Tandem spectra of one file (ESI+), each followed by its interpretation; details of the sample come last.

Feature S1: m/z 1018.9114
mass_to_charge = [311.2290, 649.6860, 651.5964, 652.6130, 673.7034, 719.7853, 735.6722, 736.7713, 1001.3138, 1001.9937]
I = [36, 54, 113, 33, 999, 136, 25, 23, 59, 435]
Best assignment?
Ion formula probably C67H120NO5+. A better scan would help confirm this. RT 4400 s.

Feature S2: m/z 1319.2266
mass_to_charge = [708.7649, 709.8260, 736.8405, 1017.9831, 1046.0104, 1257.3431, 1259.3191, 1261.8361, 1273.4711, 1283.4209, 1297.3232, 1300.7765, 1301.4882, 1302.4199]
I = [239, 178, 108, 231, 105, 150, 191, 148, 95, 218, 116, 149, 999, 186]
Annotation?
Ion formula probably C90H160NO4+. Another ion of the same compound would help confirm this. RT 4395 s.

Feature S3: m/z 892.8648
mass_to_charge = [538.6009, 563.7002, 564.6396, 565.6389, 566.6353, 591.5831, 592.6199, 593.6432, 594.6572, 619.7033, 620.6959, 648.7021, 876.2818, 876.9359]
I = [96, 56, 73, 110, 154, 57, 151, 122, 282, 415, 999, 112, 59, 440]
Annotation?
Ion formula probably C57H114NO5+. RT 4412 s.

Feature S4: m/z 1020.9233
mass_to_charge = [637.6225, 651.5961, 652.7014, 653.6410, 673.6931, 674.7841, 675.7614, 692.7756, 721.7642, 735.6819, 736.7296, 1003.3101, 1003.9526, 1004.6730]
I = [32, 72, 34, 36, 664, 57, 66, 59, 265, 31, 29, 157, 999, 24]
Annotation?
Ion formula probably C67H122NO5+. A better scan would help confirm this. RT 4408 s.

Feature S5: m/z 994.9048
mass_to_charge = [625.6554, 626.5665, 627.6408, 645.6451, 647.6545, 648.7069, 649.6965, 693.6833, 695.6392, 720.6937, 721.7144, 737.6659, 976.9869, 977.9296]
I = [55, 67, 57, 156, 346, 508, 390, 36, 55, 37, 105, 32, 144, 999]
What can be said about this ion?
Ion formula probably C65H118NO5+. The selected precursor is its M+2 isotope peak. RT 4402 s.

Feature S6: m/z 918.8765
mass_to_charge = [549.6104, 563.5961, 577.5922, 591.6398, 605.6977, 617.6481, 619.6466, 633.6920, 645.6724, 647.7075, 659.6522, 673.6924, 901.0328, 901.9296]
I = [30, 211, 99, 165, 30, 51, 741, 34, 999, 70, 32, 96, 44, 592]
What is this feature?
Ion formula probably C59H116NO5+. A better scan would help confirm this. RT 4409 s.

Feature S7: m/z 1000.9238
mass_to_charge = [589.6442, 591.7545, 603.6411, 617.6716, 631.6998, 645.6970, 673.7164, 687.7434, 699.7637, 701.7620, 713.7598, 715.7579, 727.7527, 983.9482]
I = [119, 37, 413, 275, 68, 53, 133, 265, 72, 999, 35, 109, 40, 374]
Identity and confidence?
Ion formula probably C64H122NO6+. RT 4406 s.

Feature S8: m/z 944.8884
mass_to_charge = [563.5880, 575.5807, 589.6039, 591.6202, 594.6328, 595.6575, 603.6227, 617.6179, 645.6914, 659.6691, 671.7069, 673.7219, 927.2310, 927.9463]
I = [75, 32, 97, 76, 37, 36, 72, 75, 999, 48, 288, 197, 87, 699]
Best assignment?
Ion formula probably C61H116NO5+. RT 4410 s.

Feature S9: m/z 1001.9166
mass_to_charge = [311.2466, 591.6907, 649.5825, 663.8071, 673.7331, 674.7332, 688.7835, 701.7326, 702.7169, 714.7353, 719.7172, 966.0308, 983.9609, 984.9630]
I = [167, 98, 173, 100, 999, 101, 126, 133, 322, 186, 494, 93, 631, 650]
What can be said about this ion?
Ion formula probably C63H121N2O6+. Another ion of the same compound would help confirm this. RT 4393 s.

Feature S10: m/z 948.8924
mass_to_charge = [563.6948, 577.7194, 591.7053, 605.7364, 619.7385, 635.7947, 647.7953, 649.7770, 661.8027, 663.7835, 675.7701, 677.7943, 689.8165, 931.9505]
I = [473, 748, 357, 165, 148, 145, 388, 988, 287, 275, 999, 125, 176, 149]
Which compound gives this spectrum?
Ion formula probably C60H118NO6+. RT 4407 s.

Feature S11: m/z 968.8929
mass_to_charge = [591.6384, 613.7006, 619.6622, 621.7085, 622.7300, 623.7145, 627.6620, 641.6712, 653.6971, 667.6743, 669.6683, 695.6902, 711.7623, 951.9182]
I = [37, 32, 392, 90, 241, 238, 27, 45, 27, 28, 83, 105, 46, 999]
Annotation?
Ion formula probably C63H118NO5+. A better scan would help confirm this. RT 4401 s.

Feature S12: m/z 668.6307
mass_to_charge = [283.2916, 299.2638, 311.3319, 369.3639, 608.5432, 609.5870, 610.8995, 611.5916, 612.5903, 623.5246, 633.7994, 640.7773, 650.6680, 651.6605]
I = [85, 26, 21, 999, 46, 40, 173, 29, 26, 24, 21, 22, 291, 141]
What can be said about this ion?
Ion formula probably C45H82NO2+. Some main peaks are unassigned, so the spectrum may be mixed. RT 4392 s.

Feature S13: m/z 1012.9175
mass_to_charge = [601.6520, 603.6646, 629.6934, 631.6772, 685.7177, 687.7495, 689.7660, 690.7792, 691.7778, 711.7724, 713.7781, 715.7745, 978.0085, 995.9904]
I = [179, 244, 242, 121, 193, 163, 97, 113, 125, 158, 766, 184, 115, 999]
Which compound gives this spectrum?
Ion formula C65H122NO6+; adduct and structure open. A better scan would help confirm this. RT 4395 s.

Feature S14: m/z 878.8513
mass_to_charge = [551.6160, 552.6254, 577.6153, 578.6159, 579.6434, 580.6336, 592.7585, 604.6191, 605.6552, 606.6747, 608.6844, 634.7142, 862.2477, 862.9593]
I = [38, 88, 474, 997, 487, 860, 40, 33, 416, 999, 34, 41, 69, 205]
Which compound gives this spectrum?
Ion formula probably C56H112NO5+. A better scan would help confirm this. RT 4401 s.

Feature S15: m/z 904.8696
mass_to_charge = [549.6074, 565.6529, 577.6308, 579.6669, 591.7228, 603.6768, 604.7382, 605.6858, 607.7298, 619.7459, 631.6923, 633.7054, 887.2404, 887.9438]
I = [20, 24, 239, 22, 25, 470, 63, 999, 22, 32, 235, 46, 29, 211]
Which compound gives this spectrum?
Ion formula probably C58H114NO5+. A better scan would help confirm this. RT 4405 s.

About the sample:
Organism or sample type: Homo sapiens
Instrument: LTQ Orbitrap Velos
Sample metadata: time: 3 hours; method: lipidomics, positive mode; material: Calu-3 2B4 cells; treatment: MERS-CoV delta4b mutant infection
Data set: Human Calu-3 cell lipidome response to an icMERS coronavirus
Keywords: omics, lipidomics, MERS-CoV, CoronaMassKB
